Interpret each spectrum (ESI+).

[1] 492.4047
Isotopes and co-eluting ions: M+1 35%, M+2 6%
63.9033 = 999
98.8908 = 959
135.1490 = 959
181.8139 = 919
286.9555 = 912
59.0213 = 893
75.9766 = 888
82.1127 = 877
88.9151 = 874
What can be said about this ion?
Best ion formula, uncertain: C30H54NO4+. A better scan would help confirm this. Some main peaks are unassigned, so the spectrum may be mixed. RT = 8.4 min CE 23.

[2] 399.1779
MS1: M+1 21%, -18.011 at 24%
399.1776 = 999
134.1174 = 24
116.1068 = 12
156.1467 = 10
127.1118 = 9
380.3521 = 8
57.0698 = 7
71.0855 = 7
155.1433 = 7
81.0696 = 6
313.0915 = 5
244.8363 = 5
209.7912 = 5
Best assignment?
Best ion formula, uncertain: C21H28NaO6+. This ion alone may not settle the call. RT = 8.4 min CE 23.

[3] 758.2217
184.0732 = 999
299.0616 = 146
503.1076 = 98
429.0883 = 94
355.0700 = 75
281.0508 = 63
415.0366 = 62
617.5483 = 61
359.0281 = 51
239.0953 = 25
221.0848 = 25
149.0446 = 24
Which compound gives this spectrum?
Likely siloxane background ion. The spectrum may be mixed. RT = 8.0 min CE 23.

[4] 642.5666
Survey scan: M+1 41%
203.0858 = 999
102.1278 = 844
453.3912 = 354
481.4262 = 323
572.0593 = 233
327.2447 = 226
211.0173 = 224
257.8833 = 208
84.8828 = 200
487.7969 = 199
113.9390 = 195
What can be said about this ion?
Best ion formula, uncertain: C38H76NO6+. RT = 8.2 min CE 23.

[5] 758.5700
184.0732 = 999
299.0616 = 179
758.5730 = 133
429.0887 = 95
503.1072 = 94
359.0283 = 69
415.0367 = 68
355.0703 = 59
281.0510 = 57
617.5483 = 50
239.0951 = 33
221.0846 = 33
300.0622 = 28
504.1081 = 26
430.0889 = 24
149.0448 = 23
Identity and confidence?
C42H81NO8P+; most likely C42H80NO8P as [M+H]+. No structure assigned. Class: Glycerophospholipids. The spectrum may be mixed. RT = 8.0 min CE 23.
Assigned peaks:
  184.0732: C5H15NO4P+
  758.5730: C42H81NO8P+ precursor

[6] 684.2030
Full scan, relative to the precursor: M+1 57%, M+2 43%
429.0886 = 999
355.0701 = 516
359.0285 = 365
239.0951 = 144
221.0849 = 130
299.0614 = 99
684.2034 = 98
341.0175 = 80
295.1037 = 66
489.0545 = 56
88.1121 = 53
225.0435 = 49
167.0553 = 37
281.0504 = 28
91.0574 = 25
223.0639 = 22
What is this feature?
Likely siloxane background ion. RT = 8.5 min CE 23.

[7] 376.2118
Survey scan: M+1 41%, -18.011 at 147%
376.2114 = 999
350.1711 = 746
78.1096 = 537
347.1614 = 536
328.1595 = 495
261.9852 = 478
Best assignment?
Best ion formula, uncertain: C21H30NO5+. This ion alone may not settle the call. Some main peaks are unassigned, so the spectrum may be mixed. RT = 8.1 min CE 23.

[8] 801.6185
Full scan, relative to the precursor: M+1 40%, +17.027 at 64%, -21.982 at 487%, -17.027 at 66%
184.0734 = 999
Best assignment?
Best ion formula, uncertain: C45H87NO8P+. RT = 8.1 min CE 23.

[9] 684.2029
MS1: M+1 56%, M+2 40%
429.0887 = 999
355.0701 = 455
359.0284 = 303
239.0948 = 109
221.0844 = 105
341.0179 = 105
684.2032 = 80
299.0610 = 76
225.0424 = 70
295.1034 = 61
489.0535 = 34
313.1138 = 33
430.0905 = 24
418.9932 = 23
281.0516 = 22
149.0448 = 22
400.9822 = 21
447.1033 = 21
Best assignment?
Likely siloxane background ion. RT = 8.3 min CE 23.

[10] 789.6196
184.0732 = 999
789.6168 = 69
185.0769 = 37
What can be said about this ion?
Likely the lipid PC 36:1 (C44H86NO8P, [M+H]+). The selected precursor is its M+1 isotope peak. The spectrum may be mixed. RT = 8.5 min CE 23.

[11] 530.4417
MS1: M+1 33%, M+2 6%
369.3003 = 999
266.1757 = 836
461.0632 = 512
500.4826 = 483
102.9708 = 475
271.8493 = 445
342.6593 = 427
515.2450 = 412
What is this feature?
Best ion formula, uncertain: C30H60NO6+. Some main peaks are unassigned, so the spectrum may be mixed. RT = 8.4 min CE 23.

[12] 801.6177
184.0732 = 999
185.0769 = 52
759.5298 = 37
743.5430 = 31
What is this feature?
Best ion formula, uncertain: C45H87NO8P+. The spectrum may be mixed. RT = 8.2 min CE 23.

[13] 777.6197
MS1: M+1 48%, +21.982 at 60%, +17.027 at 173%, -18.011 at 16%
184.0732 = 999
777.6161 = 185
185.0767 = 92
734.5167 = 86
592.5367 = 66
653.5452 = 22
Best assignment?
[M+H]+ of PC 35:0, C43H86NO8P. The selected precursor is its M+1 isotope peak. RT = 8.2 min CE 23.

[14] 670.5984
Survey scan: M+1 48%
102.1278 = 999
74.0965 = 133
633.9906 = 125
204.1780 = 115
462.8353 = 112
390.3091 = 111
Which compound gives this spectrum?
Composition C40H80NO6+; not identified further. A better scan would help confirm this. RT = 8.4 min CE 23.

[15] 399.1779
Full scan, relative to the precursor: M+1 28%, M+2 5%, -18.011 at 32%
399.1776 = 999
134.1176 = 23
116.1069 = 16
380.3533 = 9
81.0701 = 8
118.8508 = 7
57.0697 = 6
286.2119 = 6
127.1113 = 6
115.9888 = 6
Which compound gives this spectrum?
Best ion formula, uncertain: C21H28NaO6+. This ion alone may not settle the call. RT = 8.2 min CE 23.

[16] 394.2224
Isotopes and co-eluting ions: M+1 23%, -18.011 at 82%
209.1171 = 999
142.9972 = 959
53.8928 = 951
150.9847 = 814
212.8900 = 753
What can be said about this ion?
Best ion formula, uncertain: C21H32NO6+. RT = 8.4 min CE 23.

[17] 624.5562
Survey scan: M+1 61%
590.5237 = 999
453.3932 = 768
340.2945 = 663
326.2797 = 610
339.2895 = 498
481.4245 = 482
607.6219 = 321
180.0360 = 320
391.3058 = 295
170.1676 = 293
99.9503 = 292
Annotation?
Best ion formula, uncertain: C38H74NO5+. RT = 8.4 min CE 23.

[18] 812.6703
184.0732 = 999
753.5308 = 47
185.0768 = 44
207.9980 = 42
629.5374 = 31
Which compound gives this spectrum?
Likely the lipid SM 42:3;O2 (C47H91N2O6P, [M+H]+). The selected precursor is its M+1 isotope peak. The spectrum may be mixed. RT = 8.1 min CE 23.

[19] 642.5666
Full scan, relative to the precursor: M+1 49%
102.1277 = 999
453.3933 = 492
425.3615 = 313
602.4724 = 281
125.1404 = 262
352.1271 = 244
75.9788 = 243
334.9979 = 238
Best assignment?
Best ion formula, uncertain: C38H76NO6+. Class: Glycerolipids. RT = 8.0 min CE 23.
Assigned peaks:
  425.3615: C26H49O4+
  453.3933: C28H53O4+

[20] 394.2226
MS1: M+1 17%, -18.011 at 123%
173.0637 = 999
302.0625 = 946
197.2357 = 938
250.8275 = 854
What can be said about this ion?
Best ion formula, uncertain: C21H32NO6+. A better scan would help confirm this. RT = 8.2 min CE 23.

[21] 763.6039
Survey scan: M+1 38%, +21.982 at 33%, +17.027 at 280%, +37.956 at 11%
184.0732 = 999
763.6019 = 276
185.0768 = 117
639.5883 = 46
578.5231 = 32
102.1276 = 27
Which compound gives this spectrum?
Likely the lipid PC 34:0 (C42H84NO8P, [M+H]+). The selected precursor is its M+1 isotope peak. RT = 8.1 min CE 23.

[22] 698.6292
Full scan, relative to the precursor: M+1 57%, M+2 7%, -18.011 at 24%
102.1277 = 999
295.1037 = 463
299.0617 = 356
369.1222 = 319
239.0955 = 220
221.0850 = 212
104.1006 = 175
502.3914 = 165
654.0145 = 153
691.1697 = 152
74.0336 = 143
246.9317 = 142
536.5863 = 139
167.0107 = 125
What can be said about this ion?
Best ion formula, uncertain: C42H84NO6+. A better scan would help confirm this. RT = 8.3 min CE 23.

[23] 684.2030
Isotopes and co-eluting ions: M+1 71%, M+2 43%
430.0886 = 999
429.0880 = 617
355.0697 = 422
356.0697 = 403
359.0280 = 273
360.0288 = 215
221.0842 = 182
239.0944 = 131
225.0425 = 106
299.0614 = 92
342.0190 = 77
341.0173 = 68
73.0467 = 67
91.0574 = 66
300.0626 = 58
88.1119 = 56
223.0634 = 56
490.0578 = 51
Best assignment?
Likely siloxane background ion. RT = 8.3 min CE 23.

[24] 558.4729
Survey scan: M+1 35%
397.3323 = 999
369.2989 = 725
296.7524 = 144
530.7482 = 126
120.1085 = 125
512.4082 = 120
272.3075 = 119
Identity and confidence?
Best ion formula, uncertain: C32H64NO6+. RT = 8.2 min CE 23.
Assigned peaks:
  369.2989: C22H41O4+
  397.3323: C24H45O4+

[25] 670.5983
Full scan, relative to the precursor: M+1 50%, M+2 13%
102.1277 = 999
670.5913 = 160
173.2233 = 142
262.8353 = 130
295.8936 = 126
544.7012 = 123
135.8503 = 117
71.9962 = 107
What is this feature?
Composition C40H80NO6+; not identified further. Class: Glycerolipids. A better scan would help confirm this. RT = 8.2 min CE 23.

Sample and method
Species: Homo sapiens
Instrument: Thermo Orbitrap Exploris 240
Sample: treatment: mock infection; strain: HFF-hTERT fibroblasts; material: cultured fibroblast cells; time: 72 hours post infection; chromatography: Reversed phase; Phenomenex Kinetex C18 (100 x 2.1mm,2.6um); sample source: Primary human fibroblast cells (HFF)
Title: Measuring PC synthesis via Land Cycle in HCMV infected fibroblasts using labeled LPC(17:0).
